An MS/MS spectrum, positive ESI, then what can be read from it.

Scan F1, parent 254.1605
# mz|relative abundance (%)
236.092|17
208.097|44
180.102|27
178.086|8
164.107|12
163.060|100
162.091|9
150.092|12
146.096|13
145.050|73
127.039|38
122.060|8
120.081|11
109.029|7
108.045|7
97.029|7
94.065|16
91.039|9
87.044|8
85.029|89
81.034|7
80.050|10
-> Fragment formulas: 164.107 C10H14NO+, 150.092 C9H12NO+, 127.039 C6H7O3+, 91.039 C3H7O3+, 87.044 C4H7O2+, 85.029 C4H5O2+. Likely formula C10H20O6 ([M+NH4]+, ion C10H24NO6+). Some main peaks are unassigned, so the spectrum may be mixed. Elutes at 1.7 min.

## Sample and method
Organism or sample type: Bacillus subtilis
Acquired on: Q Exactive
Data set: Bacillus-Fungus interaction IV
Tags: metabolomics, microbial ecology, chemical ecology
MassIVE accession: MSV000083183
